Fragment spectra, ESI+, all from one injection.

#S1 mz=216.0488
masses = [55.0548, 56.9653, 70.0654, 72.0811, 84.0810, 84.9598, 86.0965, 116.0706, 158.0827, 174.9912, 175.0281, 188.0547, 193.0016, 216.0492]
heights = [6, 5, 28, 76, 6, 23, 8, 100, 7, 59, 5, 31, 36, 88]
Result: Ion formula C7H7N5NaO2+; adduct and structure open. Another ion of the same compound would help confirm this. Much of the strong signal is not assigned to this ion. It comes off at 28 s.

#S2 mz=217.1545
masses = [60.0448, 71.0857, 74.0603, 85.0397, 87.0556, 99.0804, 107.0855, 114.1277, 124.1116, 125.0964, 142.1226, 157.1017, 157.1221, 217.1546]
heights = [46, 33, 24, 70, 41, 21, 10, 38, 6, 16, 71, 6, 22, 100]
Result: Likely formula C10H20N2O3 ([M+H]+, ion C10H21N2O3+). It comes off at 178 s.
Peak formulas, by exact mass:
217.1546 precursor
157.1221 C9H17O2+ (CH4N2O lost)
142.1226 C8H16NO+ (C2H5NO2 lost)
125.0964 C8H13O+ (C2H8N2O2 lost)
124.1116 C8H14N+ (C2H7NO3 lost)
114.1277 C7H16N+
107.0855 C8H11+
99.0804 C6H11O+
87.0556 C3H7N2O+
85.0397 C3H5N2O+
74.0603 C3H8NO+
71.0857 C5H11+
60.0448 C2H6NO+

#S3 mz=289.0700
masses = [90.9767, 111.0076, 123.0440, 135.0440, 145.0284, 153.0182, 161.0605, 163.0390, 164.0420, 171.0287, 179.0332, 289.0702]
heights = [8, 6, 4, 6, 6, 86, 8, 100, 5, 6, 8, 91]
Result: [M+H]+ of C15H12O6; probably Eriodictyol, O=C1CC(c2ccc(O)c(O)c2)Oc2cc(O)cc(O)c21 or a near isomer. Class: Linear 1,3-diarylpropanoids. It comes off at 224 s.
Peak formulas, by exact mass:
289.0702 precursor
179.0332 C9H7O4+
171.0287 C7H7O5+
163.0390 C9H7O3+
161.0605 C10H9O2+
153.0182 C7H5O4+
145.0284 C9H5O2+
135.0440 C8H7O2+
123.0440 C7H7O2+
111.0076 C5H3O3+
Structure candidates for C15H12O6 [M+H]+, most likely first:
Eriodictyol, O=C1CC(c2ccc(O)c(O)c2)Oc2cc(O)cc(O)c21 (47%)
2',3,4,4',6'-pentahydroxychalcone, O=C(C=Cc1ccc(O)c(O)c1)c1c(O)cc(O)cc1O (22%)
none of these (31%)

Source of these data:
Sample origin: Rattus norvegicus
Instrument: Q Exactive
Preparation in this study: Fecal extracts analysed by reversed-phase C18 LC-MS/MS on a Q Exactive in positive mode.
Treatment: control diet
Setting: normal light-dark cycle
Material: feces
Data set: ONR Primary - Rat - fecal
Accession: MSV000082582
